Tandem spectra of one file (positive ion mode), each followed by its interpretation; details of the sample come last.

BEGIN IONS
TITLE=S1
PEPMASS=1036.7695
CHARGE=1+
133.086 100 C6H13O3+
177.112 29 C8H17O4+
117.091 19 C6H13O2+
97.101 9 C7H13+
131.070 7 C6H11O3+
111.117 5 C8H15+
175.096 5 C8H15O4+
113.060 3
221.138 2
125.132 2
END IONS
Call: C52H110NO18+; most likely C52H106O18 as [M+NH4]+. No structure assigned. (p = 0.78). Eluted at 10.9 min.
Possible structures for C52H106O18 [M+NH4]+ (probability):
CCCCCCCCCCCCCCCCCCOCCOCCOCCOCCOCCOCCOCCOCCOCCOCCOCCOCCOCCOCCOCCOCCOCCO (0.48)
not listed (0.52)

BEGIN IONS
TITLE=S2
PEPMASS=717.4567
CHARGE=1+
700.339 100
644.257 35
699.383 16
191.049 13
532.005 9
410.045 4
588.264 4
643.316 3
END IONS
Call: Ion formula probably C42H61N4O6+. This scan alone may not settle the call. Some main peaks are unassigned, so the spectrum may be mixed. Eluted at 10.5 min.

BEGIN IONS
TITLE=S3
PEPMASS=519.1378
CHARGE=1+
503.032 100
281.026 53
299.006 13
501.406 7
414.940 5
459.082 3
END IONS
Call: Likely siloxane background ion. This scan alone may not settle the call. (p = 0.93). Eluted at 11.1 min.

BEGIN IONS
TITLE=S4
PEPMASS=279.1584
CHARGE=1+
149.023 100 C8H5O3+
279.154 2
END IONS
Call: Tentatively Dibutyl phthalate, CCCCOC(=O)c1ccccc1C(=O)OCCCC or a related isomer (C16H22O4, [M+H]+). Likely class: Benzene and substituted derivatives. (p = 0.52). Eluted at 10.8 min.
Possible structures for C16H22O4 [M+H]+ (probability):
Dibutyl phthalate, CCCCOC(=O)c1ccccc1C(=O)OCCCC (0.52)
Octyl hydrogen phthalate, CCCCCCCCOC(=O)c1ccccc1C(=O)O (0.05)
Diisobutyl phthalate, CC(C)COC(=O)c1ccccc1C(=O)OCC(C)C (0.05)
not listed (0.38)

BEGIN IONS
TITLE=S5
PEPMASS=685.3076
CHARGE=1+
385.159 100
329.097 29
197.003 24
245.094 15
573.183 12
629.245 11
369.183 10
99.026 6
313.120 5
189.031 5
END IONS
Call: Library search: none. Tentative formulas, best first: C37H46N2NaO9+ (score 0.11, explains 94%). Neutral losses: C4H8 to 629.245. Eluted at 10.0 min.

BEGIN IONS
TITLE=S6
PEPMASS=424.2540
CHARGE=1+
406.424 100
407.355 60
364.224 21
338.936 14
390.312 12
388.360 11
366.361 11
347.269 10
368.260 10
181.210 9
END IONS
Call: Ion formula probably C20H42NO4S2+. This ion alone may not settle the call. Some main peaks are unassigned, so the spectrum may be mixed. Eluted at 11.4 min.

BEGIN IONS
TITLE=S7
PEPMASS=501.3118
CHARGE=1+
389.187 100 C22H30O4P+
445.250 36 C26H38O4P+
333.125 9 C18H22O4P+
END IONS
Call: C30H46O4P+; most likely C30H45O4P as [M+H]+. No structure assigned. (p = 0.78). Eluted at 11.4 min.
Possible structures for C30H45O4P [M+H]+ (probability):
CC1c2cc(C(C)(C)C)cc(C(C)(C)C)c2OP(=O)(O)Oc2c1cc(C(C)(C)C)cc2C(C)(C)C (0.22)
Cc1c(C(C)(C)C)cc(C(C)(C)C)c2c1-c1c(C)c(C(C)(C)C)cc(C(C)(C)C)c1OP(=O)(O)O2 (0.06)
CC(C)(C)c1cc2c(c(C(C)(C)C)c1)OP(=O)(O)Oc1c(cc(C(C)(C)C)cc1C(C)(C)C)CC2 (0.04)
not listed (0.68)

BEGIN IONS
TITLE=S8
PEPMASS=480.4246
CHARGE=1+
133.086 100
239.149 30 C10H23O6+
177.112 18
167.994 15
463.399 9 C26H55O6+
195.123 8 C8H19O5+
151.097 8 C6H15O4+
97.101 6 C7H13+
111.117 5 C8H15+
420.455 4
END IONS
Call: Tentatively 2-[2-[2-[2-(2-hexadecoxyethoxy)ethoxy]ethoxy]ethoxy]ethanol, CCCCCCCCCCCCCCCCOCCOCCOCCOCCOCCO or a related isomer (C26H54O6, [M+NH4]+). Likely class: Organooxygen compounds. (p = 0.52). Eluted at 11.1 min.
Possible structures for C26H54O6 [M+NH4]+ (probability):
2-[2-[2-[2-(2-hexadecoxyethoxy)ethoxy]ethoxy]ethoxy]ethanol, CCCCCCCCCCCCCCCCOCCOCCOCCOCCOCCO (0.52)
not listed (0.48)

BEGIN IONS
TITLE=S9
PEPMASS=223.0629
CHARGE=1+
207.032 100 C10H8ClN2O+
223.064 48 C11H12ClN2O+ (precursor)
209.012 20
END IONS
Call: Ion formula probably C11H12ClN2O+. This scan alone may not settle the call. (p = 0.74). Eluted at 10.2 min.

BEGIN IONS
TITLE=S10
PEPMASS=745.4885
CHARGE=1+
219.052 100 C11H9NO4+•
728.272 26
672.142 10
202.984 6
727.299 6
689.259 5
END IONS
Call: C44H65N4O6+; most likely C44H61N3O6 as [M+NH4]+. No structure assigned. This ion alone may not settle the call. (p = 0.73). Eluted at 11.0 min.

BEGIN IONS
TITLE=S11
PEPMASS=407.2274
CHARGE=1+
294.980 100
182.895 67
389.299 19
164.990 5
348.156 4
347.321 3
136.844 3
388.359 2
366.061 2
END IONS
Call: Ion formula C20H39O4S2+; adduct and structure open. This scan alone may not settle the call. Some main peaks are unassigned, so the spectrum may be mixed. Eluted at 11.5 min.

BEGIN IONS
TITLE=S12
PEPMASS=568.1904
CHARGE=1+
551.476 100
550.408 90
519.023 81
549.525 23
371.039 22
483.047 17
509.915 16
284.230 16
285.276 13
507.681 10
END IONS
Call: Likely siloxane background ion. This scan alone may not settle the call. (p = 0.93). Eluted at 11.3 min.

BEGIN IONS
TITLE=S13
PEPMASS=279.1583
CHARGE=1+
149.023 100 C8H5O3+
END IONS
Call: C16H23O4+; most likely C16H22O4 as [M+H]+. No structure assigned. Likely class: Benzene and substituted derivatives. (p = 0.84). Eluted at 9.9 min.
Possible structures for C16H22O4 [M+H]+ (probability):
Dibutyl phthalate, CCCCOC(=O)c1ccccc1C(=O)OCCCC (0.30)
Diisobutyl phthalate, CC(C)COC(=O)c1ccccc1C(=O)OCC(C)C (0.05)
Octyl hydrogen phthalate, CCCCCCCCOC(=O)c1ccccc1C(=O)O (0.05)
not listed (0.60)

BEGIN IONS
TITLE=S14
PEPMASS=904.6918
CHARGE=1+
133.086 100 C6H13O3+
177.112 25 C8H17O4+
117.091 17 C6H13O2+
97.101 9 C7H13+
131.070 7 C6H11O3+
111.117 6 C8H15+
175.096 4
221.138 2
END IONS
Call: Tentatively CCCCCCCCCCCCCCCCCCOCCOCCOCCOCCOCCOCCOCCOCCOCCOCCOCCOCCOCCOCCO or a related isomer (C46H94O15, [M+NH4]+). (p = 0.60). Eluted at 11.3 min.
Possible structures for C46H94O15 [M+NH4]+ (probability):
CCCCCCCCCCCCCCCCCCOCCOCCOCCOCCOCCOCCOCCOCCOCCOCCOCCOCCOCCOCCO (0.60)
not listed (0.40)

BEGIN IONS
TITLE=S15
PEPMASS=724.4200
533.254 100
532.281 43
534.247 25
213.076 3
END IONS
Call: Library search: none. Tentative formulas, best first: C45H58NO7+ (score 0.16, explains 100%). Eluted at 10.5 min.

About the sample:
Organism: Homo sapiens
Acquired on: LTQ Velos ETD
Clinical group: undiagnosed disease patient or relative
Material: cerebrospinal fluid
Method: LC-MS/MS lipidomics, positive mode
Dataset: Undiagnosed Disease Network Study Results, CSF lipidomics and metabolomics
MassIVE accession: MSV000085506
